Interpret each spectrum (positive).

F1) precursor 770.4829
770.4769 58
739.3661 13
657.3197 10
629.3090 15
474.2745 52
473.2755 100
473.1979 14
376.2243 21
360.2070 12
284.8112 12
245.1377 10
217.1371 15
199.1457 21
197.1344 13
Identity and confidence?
C40H64N7O8+; most likely C40H63N7O8 as [M+H]+. No structure assigned. A better scan would help confirm this. Estimated probability 0.86. RT 226 s.
Possible structures for C40H63N7O8 [M+H]+ (probability): CC(C)CC(NC(=O)C(Cc1ccccc1)NC(=O)C1CCCN1C(=O)C1CCCN1C(=O)C(NC(=O)C(NC(=O)C(N)C(C)C)C(C)C)C(C)C)C(=O)O (in silico) (13%) | not listed (87%)

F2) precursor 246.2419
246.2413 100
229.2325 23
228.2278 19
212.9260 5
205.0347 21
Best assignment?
Best ion formula, uncertain: C14H32NO2+. A better scan would help confirm this. RT 243 s.

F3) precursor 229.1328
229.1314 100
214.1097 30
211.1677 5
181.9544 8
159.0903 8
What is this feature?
C14H17N2O+; most likely C14H16N2O as [M+H]+. No structure assigned. Estimated probability 0.83. RT 243 s.
Possible structures for C14H16N2O [M+H]+ (probability): 7-methoxy-1,2,3,4-tetrahydroacridin-9-amine, COc1ccc2nc3c(c(N)c2c1)CCCC3 (37%) | 6-methoxy-1,2,3,4-tetrahydroacridin-9-amine, COc1ccc2c(N)c3c(nc2c1)CCCC3 (4%) | not listed (59%)

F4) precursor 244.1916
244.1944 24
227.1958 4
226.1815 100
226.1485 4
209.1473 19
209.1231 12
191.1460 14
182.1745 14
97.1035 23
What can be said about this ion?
Best ion formula, uncertain: C13H26NO3+. Estimated probability 0.68. RT 245 s.
Possible structures for C13H25NO3 [M+H]+ (probability): 3-(decylamino)-3-oxopropanoic acid, CCCCCCCCCCNC(=O)CC(=O)O (20%) | not listed (80%)

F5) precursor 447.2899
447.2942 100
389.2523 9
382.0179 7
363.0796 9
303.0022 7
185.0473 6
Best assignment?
Best ion formula, uncertain: C21H44NaO8+. This ion alone may not settle the call. RT 245 s.

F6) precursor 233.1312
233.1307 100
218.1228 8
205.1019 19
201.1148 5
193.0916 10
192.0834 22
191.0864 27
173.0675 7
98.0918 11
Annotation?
Composition C18H17+; not identified further. A better scan would help confirm this. RT 247 s.

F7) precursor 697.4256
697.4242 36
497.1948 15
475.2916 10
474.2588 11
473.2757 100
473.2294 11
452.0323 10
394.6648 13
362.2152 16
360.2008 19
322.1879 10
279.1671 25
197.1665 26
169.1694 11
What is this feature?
C37H57N6O7+; most likely C37H56N6O7 as [M+H]+. No structure assigned. A better scan would help confirm this. Estimated probability 0.88. RT 259 s.

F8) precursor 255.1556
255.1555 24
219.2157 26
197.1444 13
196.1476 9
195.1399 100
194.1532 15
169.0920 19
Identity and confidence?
Composition C12H24NaO4+; not identified further. A better scan would help confirm this. RT 271 s.

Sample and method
Source: Staphylococcus aureus
Mass spectrometer: maXis
Extract: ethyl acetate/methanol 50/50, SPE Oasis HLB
Material: bacterial isolate extract
Clinical group: atopic dermatitis
Title: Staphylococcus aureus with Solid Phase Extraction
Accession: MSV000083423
